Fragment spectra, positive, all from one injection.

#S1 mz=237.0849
(70.066 2) C4H8N+
(81.070 2) C6H9+
(83.086 1)
(84.045 1) C4H6NO+
(84.081 1) C5H10N+
(93.070 2) C7H9+
(95.086 2) C7H11+
(97.101 1)
(105.070 1)
(107.086 1) C8H11+
(109.101 2) C8H13+
(110.072 2)
(120.081 2) C8H10N+
(121.065 2) C8H9O+
(121.102 2) C9H13+
(126.022 1)
(132.987 6)
(135.117 1)
(137.069 31) C5H10N2NaO+
(138.053 2) C5H9NNaO2+ loss of C4H5NO2
(140.069 1)
(146.060 3) C9H8NO+ loss of H6NNaO3
(149.133 1)
(163.039 3) C9H7O3+ loss of H7N2NaO
(163.076 1)
(163.123 1)
(177.018 2)
(177.055 1)
(191.034 2)
(191.069 2)
(191.104 1)
(191.130 8)
(201.074 2)
(219.064 8)
(219.113 2)
(237.085 100) C9H14N2NaO4+ precursor
Result: Best ion formula, uncertain: C9H14N2NaO4+. Another ion of the same compound would help confirm this. (p = 0.70). RT = 233 s

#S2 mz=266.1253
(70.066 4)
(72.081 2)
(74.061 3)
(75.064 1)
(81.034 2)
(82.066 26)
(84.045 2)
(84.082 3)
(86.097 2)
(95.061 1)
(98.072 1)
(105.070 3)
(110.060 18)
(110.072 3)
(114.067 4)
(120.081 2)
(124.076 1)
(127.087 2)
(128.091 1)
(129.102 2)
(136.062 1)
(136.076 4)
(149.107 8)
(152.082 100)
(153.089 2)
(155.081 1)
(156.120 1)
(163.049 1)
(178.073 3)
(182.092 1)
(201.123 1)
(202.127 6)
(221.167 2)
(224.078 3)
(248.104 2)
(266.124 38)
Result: By mass alone: 152.082 C7H10N3O+, 149.107 C9H13N2+, 110.060 C6H8NO+, 82.066 C5H8N+. Formula candidates: C11H16N5O3+ 0.30. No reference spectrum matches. RT = 234 s

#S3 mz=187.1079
(70.066 94) C4H8N+
(72.045 5) C3H6NO+
(72.082 92) C4H10N+
(84.045 3)
(84.081 4)
(85.029 5) C4H5O2+
(85.040 9) C3H5N2O+
(86.032 4)
(86.061 5) C4H8NO+
(86.097 6) C5H12N+
(87.045 6) C4H7O2+
(87.056 15) C3H7N2O+
(96.081 3)
(98.060 5) C5H8NO+ loss of C3H7NO2
(99.056 4) C4H7N2O+ loss of C4H8O2
(100.076 9) C5H10NO+ loss of C3H5NO2
(112.076 7) C6H10NO+ loss of C2H5NO2
(113.079 6)
(113.108 4) C6H13N2+ loss of C2H2O3
(114.092 42) C6H12NO+ loss of C2H3NO2
(115.059 4)
(115.087 100) C5H11N2O+ loss of C3H4O2
(116.071 6) C5H10NO2+ loss of C3H5NO
(124.076 6) C7H10NO+ loss of CH5NO2
(125.071 3)
(127.050 4) C5H7N2O2+ loss of C3H8O
(127.087 13) C6H11N2O+ loss of C2H4O2
(139.087 6) C7H11N2O+ loss of CH4O2
(140.071 5) C7H10NO2+ loss of CH5NO
(141.066 4)
(141.075 19)
(141.102 9) C7H13N2O+ loss of CH2O2
(142.086 5) C7H12NO2+ loss of CH3NO
(159.113 58) C7H15N2O2+ loss of CO
(169.097 18) C8H13N2O2+ loss of H2O
(187.108 67) C8H15N2O3+ precursor
Result: Ion C8H15N2O3+, likely [M+H]+ of C8H14N2O3; structure open. (p = 0.80). RT = 244 s

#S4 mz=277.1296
(70.066 1)
(80.050 32) C5H6N+
(81.045 2)
(83.061 3)
(84.081 2)
(86.061 2)
(86.097 1)
(93.045 3)
(95.061 8) C5H7N2+
(110.072 100) C5H8N3+ histidine immonium
(118.066 1)
(120.081 3)
(121.076 2)
(122.060 11) C7H8NO+
(132.066 2)
(133.076 1)
(136.076 2)
(138.066 2)
(145.076 3)
(148.087 1)
(155.061 4)
(156.077 44) C6H10N3O2+
(159.079 1)
(160.087 20) C9H10N3+
(164.082 1)
(172.087 22) C10H10N3+
(177.055 2)
(192.077 2)
(210.088 2)
(213.114 8) C12H13N4+ loss of CH2O2 + H2O
(214.098 17) C12H12N3O+ loss of CH5NO2
(215.129 5) C12H15N4+ loss of CH2O3
(231.124 64) C12H15N4O+ loss of CH2O2
(259.119 7) C13H15N4O2+ loss of H2O
(277.130 57) C13H17N4O3+ precursor
Result: Likely O=C(CCn1cccc1)NC(Cc1cnc[nH]1)C(=O)O (C13H16N4O3, [M+H]+). Class: Carboxylic acids and derivatives. (p = 0.74). RT = 246 s.
Possible structures for C13H16N4O3 [M+H]+ (probability): O=C(CCn1cccc1)NC(Cc1cnc[nH]1)C(=O)O: 0.74; none of these: 0.26

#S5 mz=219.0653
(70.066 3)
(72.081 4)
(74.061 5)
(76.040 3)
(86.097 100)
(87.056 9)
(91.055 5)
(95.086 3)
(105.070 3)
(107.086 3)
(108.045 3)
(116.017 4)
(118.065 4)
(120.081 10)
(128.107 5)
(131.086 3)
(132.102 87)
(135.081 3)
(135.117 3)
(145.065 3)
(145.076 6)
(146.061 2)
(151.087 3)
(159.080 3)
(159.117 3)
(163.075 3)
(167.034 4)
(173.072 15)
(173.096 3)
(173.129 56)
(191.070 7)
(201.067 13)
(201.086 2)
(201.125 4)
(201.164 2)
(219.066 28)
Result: By mass alone: 145.076 C9H9N2+, 87.056 C3H7N2O+, 86.097 C5H12N+, 74.061 C3H8NO+. Often a marker: 86.097 (leucine or isoleucine immonium); isomers are possible. Formula: undetermined. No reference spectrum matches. RT = 256 s

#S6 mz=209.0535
(70.066 17) C4H8N+
(73.029 5) C3H5O2+
(79.055 2)
(84.045 6) C4H6NO+
(84.082 2)
(86.097 2)
(93.070 3)
(95.050 2)
(96.045 2)
(99.056 3)
(107.086 2)
(120.081 3)
(121.065 7)
(121.084 3)
(124.063 9)
(125.071 4)
(127.050 2)
(133.065 2)
(135.044 2)
(135.081 2)
(137.046 100)
(138.091 3)
(149.060 4)
(153.139 3)
(163.039 2)
(163.075 3)
(163.087 11)
(163.123 4)
(165.103 6)
(181.097 13)
(181.134 4)
(191.013 3)
(191.056 5)
(191.071 4)
(192.102 4)
(209.052 20) C7H10N2NaO4+ precursor
Result: Ion C7H10N2NaO4+, likely [M+Na]+ of C7H10N2O4; structure open. Another ion of the same compound would help confirm this. (p = 0.83). RT = 256 s

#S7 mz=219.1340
(70.066 3)
(72.081 3)
(74.061 5) C3H8NO+
(86.097 100) C5H12N+
(87.056 6) C3H7N2O+
(88.022 2)
(91.055 4) C7H7+
(93.070 3)
(95.049 3)
(95.086 3)
(105.071 2)
(107.086 2)
(108.045 2)
(116.017 3)
(118.066 2)
(120.081 9) C8H10N+ loss of CH9NO4
(121.102 3)
(128.107 5) C7H14NO+ loss of C2H5NO3
(131.086 4)
(132.102 79) C6H14NO2+ loss of C3H5NO2
(135.080 3)
(145.076 4)
(145.101 3)
(146.060 3)
(151.087 2)
(159.081 4)
(163.051 3)
(163.075 3)
(173.072 14)
(173.096 3)
(173.129 53) C8H17N2O2+ loss of CH2O2
(191.069 7)
(201.067 13)
(201.124 3)
(201.164 4)
(219.135 14) C9H19N2O4+ precursor
Result: Tentatively Serylleucine, CC(C)CC(NC(=O)C(N)CO)C(=O)O or a related isomer (C9H18N2O4, [M+H]+). Class: Carboxylic acids and derivatives. (p = 0.68). RT = 257 s.
Possible structures for C9H18N2O4 [M+H]+ (probability): Serylleucine, CC(C)CC(NC(=O)C(N)CO)C(=O)O: 0.68; Ser-Ile, CCC(C)C(NC(=O)C(N)CO)C(=O)O: 0.05; none of these: 0.27

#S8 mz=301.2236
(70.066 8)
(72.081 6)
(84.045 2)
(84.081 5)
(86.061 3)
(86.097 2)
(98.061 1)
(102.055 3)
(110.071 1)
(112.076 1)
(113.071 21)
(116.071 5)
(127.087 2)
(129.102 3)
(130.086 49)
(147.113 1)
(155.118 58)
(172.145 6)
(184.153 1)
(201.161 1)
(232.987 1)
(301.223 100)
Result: Formula candidates: C14H29N4O3+ 0.65. Top candidate: [M+H]+ of C14H28N4O3. Under C14H29N4O3+: assigned ions: 172.145 C8H18N3O+, 155.118 C8H15N2O+, 130.086 C6H12NO2+, 129.102 C6H13N2O+, 116.071 C5H10NO2+, 113.071 C5H9N2O+, 102.055 C4H8NO2+, 86.097 C5H12N+, 86.061 C4H8NO+, 84.081 C5H10N+, 72.081 C4H10N+, 70.066 C4H8N+. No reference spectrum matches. RT = 258 s

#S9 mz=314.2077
(70.066 37) C4H8N+
(72.082 7) C4H10N+
(84.045 3) C4H6NO+
(84.082 12) C5H10N+
(86.097 4) C5H12N+
(100.076 6) C5H10NO+
(110.072 3) C5H8N3+
(126.056 3) C6H8NO2+
(128.071 49) C6H10NO2+
(129.102 5) C6H13N2O+
(137.108 3) C8H13N2+
(138.055 4) C7H8NO2+
(140.071 16) C7H10NO2+
(151.123 3) C9H15N2+
(154.075 9) C7H10N2O2+•
(209.128 15) C11H17N2O2+
(215.140 8) C10H19N2O3+ loss of C5H9NO
(255.134 36) C12H19N2O4+ loss of C3H9N
(295.788 3)
(314.209 100) C15H28N3O4+ precursor
Result: Ion C15H28N3O4+, likely [M]+ of C15H28N3O4; structure open. (p = 0.76). RT = 262 s.
Possible structures for C15H28N3O4 [M]+ (probability): CC(C)C(NC(=O)C1CCCN1C(=O)C[N+](C)(C)C)C(=O)O (in silico): 0.12; none of these: 0.88

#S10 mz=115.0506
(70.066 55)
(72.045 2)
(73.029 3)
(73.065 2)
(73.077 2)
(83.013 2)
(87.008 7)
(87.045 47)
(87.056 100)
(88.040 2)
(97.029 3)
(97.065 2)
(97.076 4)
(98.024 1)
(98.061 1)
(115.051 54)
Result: Ion C4H7N2O2+, likely [M+H]+ of C4H6N2O2; structure open. RT = 263 s

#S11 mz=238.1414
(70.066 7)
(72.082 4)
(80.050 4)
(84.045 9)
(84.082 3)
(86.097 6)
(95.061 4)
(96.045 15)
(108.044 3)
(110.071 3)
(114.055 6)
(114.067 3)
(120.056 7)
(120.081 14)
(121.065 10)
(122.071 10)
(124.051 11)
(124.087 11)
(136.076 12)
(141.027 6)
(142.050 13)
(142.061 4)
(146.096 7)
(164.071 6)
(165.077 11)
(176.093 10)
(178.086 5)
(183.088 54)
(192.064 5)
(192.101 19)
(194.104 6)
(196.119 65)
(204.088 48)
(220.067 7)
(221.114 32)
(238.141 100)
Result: By mass alone: 114.055 C5H8NO2+, 86.097 C5H12N+, 84.045 C4H6NO+, 70.066 C4H8N+. Formula: undetermined. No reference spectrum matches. RT = 266 s

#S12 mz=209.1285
(70.066 12) C4H8N+
(73.029 1) C3H5O2+
(84.045 5) C4H6NO+
(84.081 1) C5H10N+
(86.097 1) C5H12N+
(91.055 1)
(93.070 1)
(99.056 1) C4H7N2O+
(107.086 1)
(109.076 1)
(120.081 1)
(121.065 1)
(121.084 1)
(124.063 1)
(125.071 2) C6H9N2O+ loss of C5H8O
(127.050 1) C5H7N2O2+ loss of C6H10
(135.092 1) C8H11N2+ loss of C3H6O2
(136.087 1)
(136.099 1)
(137.046 20)
(137.107 2) C8H13N2+ loss of C3H4O2
(149.107 6) C9H13N2+ loss of C2H4O2
(150.115 4) C9H14N2+•
(153.139 1)
(163.075 1) C10H11O2+ loss of CH6N2
(163.087 1) C9H11N2O+ loss of C2H6O
(163.123 3) C10H15N2+ loss of CH2O2
(165.103 1)
(181.097 9) C9H13N2O2+ loss of C2H4
(181.134 1)
(191.012 1)
(191.055 1)
(191.071 1)
(191.118 1) C11H15N2O+ loss of H2O
(209.128 100) C11H17N2O2+ precursor
Result: Best ion formula, uncertain: C11H17N2O2+. (p = 0.55). RT = 269 s

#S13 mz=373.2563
(70.066 25) C4H8N+
(72.081 46) C4H10N+
(84.081 7) C5H10N+
(85.119 1)
(86.097 2)
(95.061 3)
(96.081 1)
(97.076 1)
(112.087 6) C5H10N3+
(113.071 3)
(115.087 8) C5H11N2O+
(116.071 5) C5H10NO2+
(117.102 2)
(119.043 1)
(129.102 2)
(130.097 1)
(138.066 2)
(140.082 1)
(142.097 8) C6H12N3O+
(158.093 6) C6H12N3O2+
(169.134 1)
(175.119 23) C6H15N4O2+
(185.103 3)
(194.128 1)
(197.129 3)
(211.156 2)
(214.155 4) C10H20N3O2+
(215.139 5) C10H19N2O3+
(239.150 22) C11H19N4O2+
(239.175 1)
(256.177 8) C11H22N5O2+
(257.160 16) C11H21N4O3+
(274.187 83) C11H24N5O3+ loss of C5H9NO
(356.228 2)
(373.256 100) C16H33N6O4+ precursor
Result: Tentatively Val-Arg-Val, CC(C)C(N)C(=O)NC(CCCN=C(N)N)C(=O)NC(C(=O)O)C(C)C or a related isomer (C16H32N6O4, [M+H]+). Class: Polypeptides. (p = 0.51). RT = 270 s.
Possible structures for C16H32N6O4 [M+H]+ (probability): Val-Arg-Val, CC(C)C(N)C(=O)NC(CCCN=C(N)N)C(=O)NC(C(=O)O)C(C)C: 0.35; none of these: 0.65

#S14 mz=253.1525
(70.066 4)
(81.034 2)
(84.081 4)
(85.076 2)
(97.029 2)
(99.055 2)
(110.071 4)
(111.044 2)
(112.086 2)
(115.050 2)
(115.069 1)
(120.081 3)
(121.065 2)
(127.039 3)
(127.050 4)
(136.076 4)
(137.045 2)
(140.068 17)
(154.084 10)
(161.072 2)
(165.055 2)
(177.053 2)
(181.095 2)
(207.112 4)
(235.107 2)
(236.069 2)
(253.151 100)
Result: Mass differences fit C2H6O to 207.112. By mass alone: 136.076 C8H10NO+, 127.050 C5H7N2O2+, 115.050 C4H7N2O2+, 99.055 C4H7N2O+, 85.076 C4H9N2+, 84.081 C5H10N+, 70.066 C4H8N+. Often a marker: 136.076 (tyrosine immonium), 84.081 (lysine or pipecolate immonium), 70.066 (proline immonium); isomers are possible. Formula: undetermined. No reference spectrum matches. RT = 271 s

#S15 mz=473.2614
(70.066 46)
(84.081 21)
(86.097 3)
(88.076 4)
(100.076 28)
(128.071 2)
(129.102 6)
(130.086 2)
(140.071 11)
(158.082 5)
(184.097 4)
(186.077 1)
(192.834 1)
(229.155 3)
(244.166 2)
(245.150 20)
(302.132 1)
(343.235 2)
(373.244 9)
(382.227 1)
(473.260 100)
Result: By mass alone: 158.082 C7H12NO3+, 140.071 C7H10NO2+, 129.102 C6H13N2O+, 100.076 C5H10NO+, 88.076 C4H10NO+, 86.097 C5H12N+, 84.081 C5H10N+, 70.066 C4H8N+. Often a marker: 84.081 (lysine or pipecolate immonium), 70.066 (proline immonium); isomers are possible. Formula: undetermined. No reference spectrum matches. RT = 273 s

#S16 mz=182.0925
(70.066 58) C4H8N+
(72.081 3) C4H10N+
(80.050 3) C5H6N+
(83.050 4) C5H7O+ loss of C3H5N3O
(85.040 3) C3H5N2O+ loss of C5H7NO
(91.055 2) C7H7+ loss of CH5N3O2
(94.066 2)
(95.050 1)
(98.061 2) C5H8NO+ loss of C3H4N2O
(99.068 1)
(108.045 1)
(108.081 1)
(110.060 2)
(111.044 14) C6H7O2+ loss of C2H5N3
(119.049 3)
(122.060 2)
(123.045 5) C7H7O2+ loss of CH5N3
(123.056 1)
(123.081 17)
(126.067 2)
(126.092 1)
(136.076 15)
(136.087 2) C7H10N3+ loss of CH2O2
(136.113 2)
(137.071 3) C7H9N2O+ loss of CH3NO
(139.074 2)
(140.071 2)
(147.044 2)
(154.050 2)
(154.087 5)
(154.098 2)
(164.017 2)
(164.071 6)
(164.083 2)
(165.055 2)
(182.093 100) C8H12N3O2+ precursor
Result: Ion C8H12N3O2+, likely [M+H]+ of C8H11N3O2; structure open. (p = 0.87). RT = 280 s

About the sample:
Acquired on: Q Exactive
Extract: PBS
Medium: SY
Run type: medium control
Title: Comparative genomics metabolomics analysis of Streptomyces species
